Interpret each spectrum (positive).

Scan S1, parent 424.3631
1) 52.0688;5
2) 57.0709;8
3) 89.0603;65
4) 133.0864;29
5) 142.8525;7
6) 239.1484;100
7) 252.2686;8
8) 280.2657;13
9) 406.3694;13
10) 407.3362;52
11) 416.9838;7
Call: Tentative composition C22H50NO6+. The call may need more than this one scan. Retention time: 1168 s.

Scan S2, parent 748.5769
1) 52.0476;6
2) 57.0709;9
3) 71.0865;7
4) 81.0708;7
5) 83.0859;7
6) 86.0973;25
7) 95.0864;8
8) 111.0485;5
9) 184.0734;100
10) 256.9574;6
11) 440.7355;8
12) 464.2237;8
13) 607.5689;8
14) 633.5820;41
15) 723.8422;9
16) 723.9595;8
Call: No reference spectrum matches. No confident formula. Fragments with one fitting formula: 95.0864 C7H11+, 86.0973 C5H12N+, 83.0859 C6H11+, 81.0708 C6H9+, 71.0865 C5H11+. Retention time: 1164 s.

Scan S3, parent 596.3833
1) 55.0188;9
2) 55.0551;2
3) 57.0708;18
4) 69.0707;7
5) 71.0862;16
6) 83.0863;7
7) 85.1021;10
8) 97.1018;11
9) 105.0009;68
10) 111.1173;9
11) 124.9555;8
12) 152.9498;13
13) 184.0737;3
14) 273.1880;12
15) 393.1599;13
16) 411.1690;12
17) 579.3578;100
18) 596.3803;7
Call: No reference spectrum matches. No confident formula. Fragments with one fitting formula: 111.1173 C8H15+, 97.1018 C7H13+, 85.1021 C6H13+, 83.0863 C6H11+, 71.0862 C5H11+, 69.0707 C5H9+, 57.0708 C4H9+. Retention time: 1170 s.

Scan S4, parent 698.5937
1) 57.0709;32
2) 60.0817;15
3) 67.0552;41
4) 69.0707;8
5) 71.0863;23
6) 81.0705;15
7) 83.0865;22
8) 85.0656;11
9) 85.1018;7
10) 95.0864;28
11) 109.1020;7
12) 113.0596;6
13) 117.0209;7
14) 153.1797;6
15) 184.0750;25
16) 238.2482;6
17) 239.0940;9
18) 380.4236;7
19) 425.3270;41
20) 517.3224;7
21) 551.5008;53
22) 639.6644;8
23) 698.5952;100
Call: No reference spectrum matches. No confident formula. Fragments with one fitting formula: 109.1020 C8H13+, 95.0864 C7H11+, 85.1018 C6H13+, 85.0656 C5H9O+, 83.0865 C6H11+, 81.0705 C6H9+, 71.0863 C5H11+, 69.0707 C5H9+. Retention time: 1167 s.

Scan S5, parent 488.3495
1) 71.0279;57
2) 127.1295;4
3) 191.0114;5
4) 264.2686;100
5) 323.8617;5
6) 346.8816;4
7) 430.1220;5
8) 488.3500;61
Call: Tentatively the lipid CerP 26:1;O2 (C26H52NO6P, [M+H-H2O]+). Confidence 0.69. Retention time: 1164 s.
Peak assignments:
  m/z 488.3500 C26H51NO5P+ precursor
  m/z 264.2686 C18H34N+
  m/z 191.0114 C6H8O5P+

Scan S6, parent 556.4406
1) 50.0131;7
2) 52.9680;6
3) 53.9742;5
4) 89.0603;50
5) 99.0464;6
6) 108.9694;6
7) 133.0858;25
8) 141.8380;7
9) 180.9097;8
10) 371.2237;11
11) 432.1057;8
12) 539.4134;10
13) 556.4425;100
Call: Tentative composition C28H62NO9+. The call may need more than this one scan. Confidence 0.68. Retention time: 1173 s.
Peak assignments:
  m/z 556.4425 C28H62NO9+ precursor
  m/z 133.0858 C6H13O3+
  m/z 89.0603 C4H9O2+
Structure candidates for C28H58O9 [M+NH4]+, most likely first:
  Octaethylene glycol monododecyl ether, CCCCCCCCCCCCOCCOCCOCCOCCOCCOCCOCCOCCO, p=45%
  something else, p=55%

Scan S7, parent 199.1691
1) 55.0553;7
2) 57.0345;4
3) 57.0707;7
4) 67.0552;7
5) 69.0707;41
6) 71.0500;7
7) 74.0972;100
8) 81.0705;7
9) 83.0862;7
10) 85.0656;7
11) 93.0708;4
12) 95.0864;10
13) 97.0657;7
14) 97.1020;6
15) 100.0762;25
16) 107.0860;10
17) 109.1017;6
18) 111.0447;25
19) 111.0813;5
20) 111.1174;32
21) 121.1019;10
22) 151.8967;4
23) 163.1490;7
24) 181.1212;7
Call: C12H23O2+; most likely C12H22O2 as [M+H]+. No structure assigned. Retention time: 1167 s.

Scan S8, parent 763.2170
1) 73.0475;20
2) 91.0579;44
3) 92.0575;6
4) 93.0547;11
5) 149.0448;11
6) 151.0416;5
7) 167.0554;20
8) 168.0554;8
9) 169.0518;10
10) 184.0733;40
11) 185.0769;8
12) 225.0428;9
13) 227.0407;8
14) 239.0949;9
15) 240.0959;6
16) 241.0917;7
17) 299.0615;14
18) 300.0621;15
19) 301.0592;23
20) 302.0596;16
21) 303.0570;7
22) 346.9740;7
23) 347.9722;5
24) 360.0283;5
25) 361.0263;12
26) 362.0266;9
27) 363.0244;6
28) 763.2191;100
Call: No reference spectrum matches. No confident formula. Fragments with one fitting formula: 169.0518 C9H5N4+, 93.0547 C3H9O3+. Retention time: 1172 s.

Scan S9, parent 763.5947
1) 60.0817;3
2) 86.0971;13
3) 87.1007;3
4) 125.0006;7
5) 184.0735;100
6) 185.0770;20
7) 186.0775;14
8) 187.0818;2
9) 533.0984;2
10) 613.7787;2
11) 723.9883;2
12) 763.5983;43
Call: Tentative composition C41H84N2O8P+. Confidence 0.68. Retention time: 1168 s.
Peak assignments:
  m/z 763.5983 C41H84N2O8P+ precursor
  m/z 86.0971 C5H12N+

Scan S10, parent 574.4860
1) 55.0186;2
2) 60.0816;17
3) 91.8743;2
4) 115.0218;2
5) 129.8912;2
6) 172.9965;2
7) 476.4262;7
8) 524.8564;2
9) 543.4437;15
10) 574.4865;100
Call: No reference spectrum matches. No confident formula. Fragments with one fitting formula: 60.0816 C3H10N+, 55.0186 C3H3O+. Retention time: 1164 s.

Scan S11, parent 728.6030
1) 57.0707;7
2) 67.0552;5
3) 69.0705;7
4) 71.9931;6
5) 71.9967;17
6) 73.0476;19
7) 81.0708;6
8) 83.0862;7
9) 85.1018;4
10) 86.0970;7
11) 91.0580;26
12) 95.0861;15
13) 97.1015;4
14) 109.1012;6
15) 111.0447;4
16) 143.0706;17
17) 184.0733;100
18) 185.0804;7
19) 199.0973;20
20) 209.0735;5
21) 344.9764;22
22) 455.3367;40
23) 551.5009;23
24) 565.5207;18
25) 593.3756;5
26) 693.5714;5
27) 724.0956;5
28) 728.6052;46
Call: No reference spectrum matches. No confident formula. Fragments with one fitting formula: 143.0706 C7H11O3+, 109.1012 C8H13+, 95.0861 C7H11+, 86.0970 C5H12N+, 83.0862 C6H11+, 81.0708 C6H9+, 69.0705 C5H9+, 57.0707 C4H9+. Retention time: 1161 s.

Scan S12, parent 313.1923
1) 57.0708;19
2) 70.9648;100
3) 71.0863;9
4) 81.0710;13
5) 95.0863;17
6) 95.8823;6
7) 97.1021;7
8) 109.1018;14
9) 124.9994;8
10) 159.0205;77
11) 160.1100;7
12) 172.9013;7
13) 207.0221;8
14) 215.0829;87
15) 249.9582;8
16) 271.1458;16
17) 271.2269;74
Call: Tentative composition C17H30O3P+. This scan alone may not settle the call. Retention time: 1167 s.

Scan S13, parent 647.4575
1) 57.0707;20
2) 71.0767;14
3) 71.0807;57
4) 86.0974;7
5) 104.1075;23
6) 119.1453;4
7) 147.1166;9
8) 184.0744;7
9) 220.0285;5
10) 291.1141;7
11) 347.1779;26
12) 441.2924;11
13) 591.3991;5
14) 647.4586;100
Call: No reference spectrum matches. No confident formula. Fragments with one fitting formula: 104.1075 C5H14NO+, 86.0974 C5H12N+, 57.0707 C4H9+. Retention time: 1162 s.

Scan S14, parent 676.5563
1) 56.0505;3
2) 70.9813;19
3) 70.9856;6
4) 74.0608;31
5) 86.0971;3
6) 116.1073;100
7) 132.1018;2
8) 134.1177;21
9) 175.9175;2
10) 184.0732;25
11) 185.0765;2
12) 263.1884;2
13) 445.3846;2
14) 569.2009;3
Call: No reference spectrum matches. No confident formula. Fragments with one fitting formula: 134.1177 C6H16NO2+, 116.1073 C6H14NO+, 74.0608 C3H8NO+. Retention time: 1165 s.

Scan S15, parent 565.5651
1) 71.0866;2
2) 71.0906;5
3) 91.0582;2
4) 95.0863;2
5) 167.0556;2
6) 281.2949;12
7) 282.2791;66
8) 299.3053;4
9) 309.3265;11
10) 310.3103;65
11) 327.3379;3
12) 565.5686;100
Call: Likely N-[2-(hexadecanoylamino)ethyl]octadecanamide, CCCCCCCCCCCCCCCCCC(=O)NCCNC(=O)CCCCCCCCCCCCCCC or a close isomer (C36H72N2O2, [M+H]+). Likely class: Fatty Acyls. Confidence 0.73. Retention time: 1173 s.
Peak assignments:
  m/z 565.5686 C36H73N2O2+ precursor
  m/z 309.3265 C20H41N2+
  m/z 282.2791 C18H36NO+
Structure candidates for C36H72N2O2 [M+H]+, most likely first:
  N-[2-(hexadecanoylamino)ethyl]octadecanamide, CCCCCCCCCCCCCCCCCC(=O)NCCNC(=O)CCCCCCCCCCCCCCC, p=73%
  something else, p=27%

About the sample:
Mass spectrometer: Q Exactive
Material: lipid standard mix
Method: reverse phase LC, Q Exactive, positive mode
Run type: standard
Data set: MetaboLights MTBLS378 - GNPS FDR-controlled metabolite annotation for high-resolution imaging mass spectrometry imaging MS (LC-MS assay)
